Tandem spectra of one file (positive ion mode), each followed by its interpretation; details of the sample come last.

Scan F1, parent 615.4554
strong (>30%): 297.2233 335.2180 [C18H32NaO4+] 615.4568 [C36H64NaO6+ precursor]
medium (5-30%): 81.0698 [C6H9+] 83.0854 [C6H11+] 87.0261 89.0595 95.0852 [C7H11+] 97.1009 [C7H13+] 109.1008 [C8H13+] 121.1007 [C9H13+] 133.0856 135.1164 [C10H15+] 149.1321 [C11H17+] 235.1299 [C12H20NaO3+] 245.2256 [C18H29+] 263.2359 [C18H31O+] 337.2338 [C18H34NaO4+]
weak (<5%): 107.0851 [C8H11+] 123.1163 [C9H15+] 133.1006 [C10H13+] 333.2020 [C18H30NaO4+]
Annotation: Ion C36H64NaO6+, likely [M+Na]+ of C36H64O6; structure open. Class: Fatty Acyls. Observed at 431 s.

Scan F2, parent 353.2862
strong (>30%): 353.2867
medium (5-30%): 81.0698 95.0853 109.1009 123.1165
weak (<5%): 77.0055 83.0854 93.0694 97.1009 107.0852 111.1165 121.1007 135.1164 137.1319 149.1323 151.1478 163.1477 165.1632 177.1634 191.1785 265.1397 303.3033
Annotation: By mass alone: 165.1632 C12H21+, 163.1477 C12H19+, 151.1478 C11H19+, 149.1323 C11H17+, 137.1319 C10H17+, 135.1164 C10H15+, 123.1165 C9H15+, 121.1007 C9H13+, 111.1165 C8H15+, 109.1009 C8H13+, 107.0852 C8H11+, 97.1009 C7H13+, 95.0853 C7H11+, 93.0694 C7H9+, 83.0854 C6H11+, 81.0698 C6H9+. Tentative formulas, best first: C22H41OS+, score 0.45. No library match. Observed at 408 s.

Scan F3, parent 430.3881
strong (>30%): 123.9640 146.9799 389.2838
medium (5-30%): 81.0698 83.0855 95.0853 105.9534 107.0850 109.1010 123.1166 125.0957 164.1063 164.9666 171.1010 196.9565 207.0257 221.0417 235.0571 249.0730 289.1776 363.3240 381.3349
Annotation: The ion is C25H52NO4+. This scan alone may not settle the call. Much of the strong signal is not assigned to this ion. Observed at 428 s.

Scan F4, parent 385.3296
strong (>30%): 81.0698 [C6H9+] 95.0853 [C7H11+] 107.0853 [C8H11+] 109.1009 [C8H13+] 121.1009 [C9H13+] 135.1163 [C10H15+] 157.0858 [C8H13O3+] 159.1165 [C12H15+] 161.1320 [C12H17+] 367.3363
medium (5-30%): 83.0854 [C6H11+] 97.0644 [C6H9O+] 97.1008 [C7H13+] 105.0697 [C8H9+] 111.0803 [C7H11O+] 123.1163 [C9H15+] 133.1005 [C10H13+] 145.1009 [C11H13+] 147.1165 [C11H15+] 149.1320 [C11H17+] 173.1320 [C13H17+] 213.1632
Annotation: Ion C23H45O4+, likely [M+H]+ of C23H44O4; structure open. This scan alone may not settle the call. Observed at 417 s.

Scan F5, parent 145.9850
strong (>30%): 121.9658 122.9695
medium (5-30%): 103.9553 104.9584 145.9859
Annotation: Reads as inorganic or metal-containing ion. Observed at 425 s.

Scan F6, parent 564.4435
strong (>30%): 309.2777 [C20H37O2+]
medium (5-30%): 339.2498 340.2534 449.3592
weak (<5%): 83.0855 89.0595 95.0854 [C7H11+] 97.1010 133.0856
Annotation: Likely CCCCCCCCC=CCCCCCCCC(=O)OCCOCCOCCOCCOCCOCCO or a close isomer (C30H58O8, [M+NH4]+). Class: Fatty Acyls. Observed at 409 s.
Chance of each structure for C30H58O8 [M+NH4]+: CCCCCCCCC=CCCCCCCCC(=O)OCCOCCOCCOCCOCCOCCO 0.74; something else 0.26

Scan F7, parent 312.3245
strong (>30%): 312.3244 [C20H42NO+ precursor]
medium (5-30%): 256.2627 [C16H34NO+]
weak (<5%): 88.0755 [C4H10NO+] 102.0911 [C5H12NO+] 116.1066 144.1378 [C8H18NO+]
Annotation: Ion C20H42NO+, likely [M+H]+ of C20H41NO; structure open. Observed at 419 s.
Chance of each structure for C20H41NO [M+H]+: Palmitamide, N-isobutyl-, CCCCCCCCCCCCCCCC(=O)NCC(C)C 0.09; N-butylhexadecanamide, CCCCCCCCCCCCCCCC(=O)NCCCC 0.08; something else 0.83

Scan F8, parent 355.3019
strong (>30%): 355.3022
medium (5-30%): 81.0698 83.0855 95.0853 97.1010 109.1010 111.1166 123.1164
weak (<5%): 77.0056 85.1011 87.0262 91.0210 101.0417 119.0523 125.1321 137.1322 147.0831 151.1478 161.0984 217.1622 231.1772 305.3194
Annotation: Tentative formulas, best first: C22H43OS+, score 0.62. If C22H43OS+: assigned ions: 305.3194 C22H41+, 231.1772 C13H27OS+, 217.1622 C12H25OS+, 161.0984 C8H17OS+, 151.1478 C11H19+, 147.0831 C7H15OS+, 137.1322 C10H17+, 125.1321 C9H17+, 123.1164 C9H15+, 119.0523 C5H11OS+, 111.1166 C8H15+, 109.1010 C8H13+, 101.0417 C5H9S+, 97.1010 C7H13+, 95.0853 C7H11+, 91.0210 C3H7OS+, 87.0262 C4H7S+, 85.1011 C6H13+, 83.0855 C6H11+, 81.0698 C6H9+, 77.0056 C2H5OS+. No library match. Observed at 432 s.

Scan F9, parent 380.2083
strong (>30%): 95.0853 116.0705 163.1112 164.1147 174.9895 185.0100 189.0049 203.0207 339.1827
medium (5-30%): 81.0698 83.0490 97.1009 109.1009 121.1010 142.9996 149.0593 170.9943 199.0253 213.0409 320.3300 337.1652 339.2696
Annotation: Reads as metal adduct ion. This scan alone may not settle the call. Observed at 412 s.

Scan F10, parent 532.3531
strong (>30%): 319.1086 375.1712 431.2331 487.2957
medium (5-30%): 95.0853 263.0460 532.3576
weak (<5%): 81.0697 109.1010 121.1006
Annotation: Losses from the precursor: C2H7N to 487.2957. By mass alone: 95.0853 C7H11+. Tentative formulas, best first: C31H51NO4P+, score 0.28. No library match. Observed at 419 s.

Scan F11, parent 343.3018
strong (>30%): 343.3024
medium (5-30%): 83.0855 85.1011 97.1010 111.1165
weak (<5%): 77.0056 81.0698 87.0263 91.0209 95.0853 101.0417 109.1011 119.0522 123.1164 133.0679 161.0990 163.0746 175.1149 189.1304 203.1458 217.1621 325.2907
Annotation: Losses from the precursor: H2O to 325.2907. Tentative formulas, best first: C21H43OS+, score 0.63. Top candidate: [M+H]+ of C21H42OS. If C21H43OS+: main product ions: 325.2907 C21H41S+, 217.1621 C12H25OS+, 203.1458 C11H23OS+, 189.1304 C10H21OS+, 175.1149 C9H19OS+, 161.0990 C8H17OS+, 133.0679 C6H13OS+, 123.1164 C9H15+, 119.0522 C5H11OS+, 111.1165 C8H15+, 109.1011 C8H13+, 101.0417 C5H9S+, 97.1010 C7H13+, 95.0853 C7H11+, 91.0209 C3H7OS+, 87.0263 C4H7S+, 85.1011 C6H13+, 83.0855 C6H11+, 81.0698 C6H9+, 77.0056 C2H5OS+. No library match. Observed at 424 s.

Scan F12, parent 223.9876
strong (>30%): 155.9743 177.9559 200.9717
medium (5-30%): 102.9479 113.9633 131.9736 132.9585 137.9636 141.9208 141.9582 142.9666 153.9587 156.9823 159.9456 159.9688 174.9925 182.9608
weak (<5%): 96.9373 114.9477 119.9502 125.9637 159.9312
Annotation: Reads as inorganic or metal-containing ion. Observed at 412 s.

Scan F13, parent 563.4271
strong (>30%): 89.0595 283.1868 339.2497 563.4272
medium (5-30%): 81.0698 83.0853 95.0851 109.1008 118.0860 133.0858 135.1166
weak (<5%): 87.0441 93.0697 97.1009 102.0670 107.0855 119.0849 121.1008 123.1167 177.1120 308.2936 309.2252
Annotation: By mass alone: 135.1166 C10H15+, 133.0858 C6H13O3+, 123.1167 C9H15+, 121.1008 C9H13+, 119.0849 C9H11+, 118.0860 C5H12NO2+, 109.1008 C8H13+, 107.0855 C8H11+, 97.1009 C7H13+, 95.0851 C7H11+, 93.0697 C7H9+, 89.0595 C4H9O2+, 87.0441 C4H7O2+, 83.0853 C6H11+, 81.0698 C6H9+. Formula: undetermined. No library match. Observed at 419 s.

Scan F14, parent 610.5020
strong (>30%): 81.0698 [C6H9+] 93.0697 [C7H9+] 95.0853 [C7H11+] 107.0853 [C8H11+] 121.1008 [C9H13+] 133.1007 [C10H13+] 135.1163 [C10H15+] 149.1320 [C11H17+] 195.1375 [C12H19O2+] 213.1479 [C12H21O3+] 277.2153 [C18H29O2+] 294.2421 [C18H32NO2+] 295.2259 [C18H31O3+]
medium (5-30%): 79.0543 [C6H7+] 83.0854 [C6H11+] 109.1010 [C8H13+] 123.1165 [C9H15+] 159.1165 [C12H15+] 161.1318 [C12H17+] 279.2302 [C18H31O2+] 312.2067 [C21H28O2+•] 330.2086
Annotation: Ion formula probably C36H68NO6+. Observed at 434 s.

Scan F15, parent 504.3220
strong (>30%): 319.1083 [C17H20O4P+] 375.1711 [C21H28O4P+] 431.2332 [C25H36O4P+]
medium (5-30%): 81.0697 [C6H9+] 95.0852 [C7H11+] 109.1007 [C8H13+] 263.0456 [C13H12O4P+] 487.2960 [C29H44O4P+]
weak (<5%): 83.0855 135.1164 277.2148
Annotation: Tentatively CC(C)(C)c1cc2c(c(C(C)(C)C)c1)OP(=O)(O)Oc1c(cc(C(C)(C)C)cc1C(C)(C)C)C2 (C29H43O4P, [M+NH4]+). Observed at 425 s.
Chance of each structure for C29H43O4P [M+NH4]+: CC(C)(C)c1cc2c(c(C(C)(C)C)c1)OP(=O)(O)Oc1c(cc(C(C)(C)C)cc1C(C)(C)C)C2 0.62; something else 0.38

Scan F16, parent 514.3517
strong (>30%): 107.0489 [C7H7O+] 149.0594 [C9H9O2+] 205.1219 [C13H17O2+] 219.1740 [C15H23O+]
medium (5-30%): 81.0698 [C6H9+] 95.0854 [C7H11+] 113.0595 [C6H9O2+] 163.1110 [C11H15O+] 329.1372 [C19H21O5+] 514.3486 [C31H48NO5+ precursor]
weak (<5%): 97.1011 [C7H13+] 109.1009 [C8H13+] 123.1168 [C9H15+] 261.1838 [C17H25O2+] 297.1110 385.1998 [C23H29O5+]
Annotation: Ion C31H48NO5+, likely [M+NH4]+ of C31H44O5; structure open. Observed at 406 s.
Chance of each structure for C31H44O5 [M+NH4]+: Cc1cc(CCC(=O)O)cc(C(C)(C)C)c1OC(=O)CCc1cc(C(C)(C)C)c(O)c(C(C)(C)C)c1 0.15; something else 0.85

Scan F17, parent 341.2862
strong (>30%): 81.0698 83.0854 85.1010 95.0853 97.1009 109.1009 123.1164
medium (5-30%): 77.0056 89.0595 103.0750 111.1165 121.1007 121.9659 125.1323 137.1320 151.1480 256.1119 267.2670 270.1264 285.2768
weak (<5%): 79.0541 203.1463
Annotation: By mass alone: 151.1480 C11H19+, 137.1320 C10H17+, 125.1323 C9H17+, 123.1164 C9H15+, 121.1007 C9H13+, 111.1165 C8H15+, 109.1009 C8H13+, 103.0750 C5H11O2+, 97.1009 C7H13+, 95.0853 C7H11+, 89.0595 C4H9O2+, 85.1010 C6H13+, 83.0854 C6H11+, 81.0698 C6H9+. Formula: undetermined. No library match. Observed at 411 s.

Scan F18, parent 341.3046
strong (>30%): 81.0699 [C6H9+] 83.0854 [C6H11+] 85.1011 [C6H13+] 95.0853 [C7H11+] 97.1010 [C7H13+] 109.1010 [C8H13+] 111.1166 [C8H15+] 123.1166 [C9H15+]
medium (5-30%): 77.0056 91.0210 121.1008 [C9H13+] 121.9660 125.1324 [C9H17+] 137.1320 [C10H17+] 151.1475 [C11H19+] 165.1631 [C12H21+] 179.1791 [C13H23+] 197.0775 201.0689 242.0966 257.1300 291.3025
Annotation: A weak lead: MG 18:0, C21H42O4, [M+H-H2O]+. Observed at 408 s.

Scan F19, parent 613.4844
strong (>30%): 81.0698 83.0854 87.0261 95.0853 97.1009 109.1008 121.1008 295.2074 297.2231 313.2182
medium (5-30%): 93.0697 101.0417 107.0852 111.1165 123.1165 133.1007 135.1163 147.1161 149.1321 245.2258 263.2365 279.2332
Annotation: By mass alone: 149.1321 C11H17+, 147.1161 C11H15+, 135.1163 C10H15+, 133.1007 C10H13+, 123.1165 C9H15+, 121.1008 C9H13+, 111.1165 C8H15+, 109.1008 C8H13+, 107.0852 C8H11+, 97.1009 C7H13+, 95.0853 C7H11+, 93.0697 C7H9+, 83.0854 C6H11+, 81.0698 C6H9+. Tentative formulas, best first: C36H69O5S+, score 0.10. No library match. Observed at 422 s.

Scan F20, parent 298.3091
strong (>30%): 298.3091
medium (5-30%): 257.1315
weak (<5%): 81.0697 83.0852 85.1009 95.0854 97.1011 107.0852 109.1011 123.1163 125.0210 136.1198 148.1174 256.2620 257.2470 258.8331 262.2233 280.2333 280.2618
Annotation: Ion formula probably C19H40NO+. Observed at 409 s.

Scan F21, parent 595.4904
strong (>30%): 81.0698 [C6H9+] 83.0854 [C6H11+] 93.0697 [C7H9+] 95.0852 [C7H11+] 97.1009 [C7H13+] 107.0852 [C8H11+] 109.1009 [C8H13+] 121.1008 [C9H13+] 123.1164 [C9H15+] 139.1113 [C9H15O+] 140.1430 279.2312 [C18H31O2+] 391.3565 [C26H47O2+] 559.4706 [C36H63O4+] 577.4830 [C36H65O5+]
medium (5-30%): 119.0852 [C9H11+] 133.1007 [C10H13+] 135.1164 [C10H15+] 203.1271 [C10H19O4+] 277.2145 [C18H29O2+] 294.2421 405.3705 [C27H49O2+]
Annotation: Ion C36H67O6+, likely [M+H]+ of C36H66O6; structure open. Class: Fatty Acyls. Observed at 430 s.

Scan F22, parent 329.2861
strong (>30%): 329.2862 [C20H41OS+ precursor]
medium (5-30%): 83.0855 [C6H11+] 87.0262 [C4H7S+] 97.1010 [C7H13+]
weak (<5%): 77.0056 [C2H5OS+] 81.0699 [C6H9+] 85.1011 [C6H13+] 91.0210 [C3H7OS+] 95.0853 [C7H11+] 101.0416 [C5H9S+] 105.0368 [C4H9OS+] 109.1010 [C8H13+] 111.1166 [C8H15+] 115.0574 [C6H11S+] 123.1164 [C9H15+] 125.1321 [C9H17+] 129.0727 [C7H13S+] 147.0833 [C7H15OS+] 161.0992 [C8H17OS+] 217.1622 [C12H25OS+] 231.1771 [C13H27OS+] 311.2753 [C20H39S+]
Annotation: Ion C20H41OS+, likely [M+H]+ of C20H40OS; structure open. Observed at 417 s.

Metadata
Organism or sample type: Homo sapiens
Instrument: Q Exactive
Preparation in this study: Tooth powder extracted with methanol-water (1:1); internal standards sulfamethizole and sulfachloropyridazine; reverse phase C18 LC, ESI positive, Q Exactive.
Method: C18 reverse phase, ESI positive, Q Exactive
Clinical group: no disease reported
Extract: methanol-water (1:1)
Material: tooth powder
Title: phase2 1000 teeth
Tags: Teeth, Stains
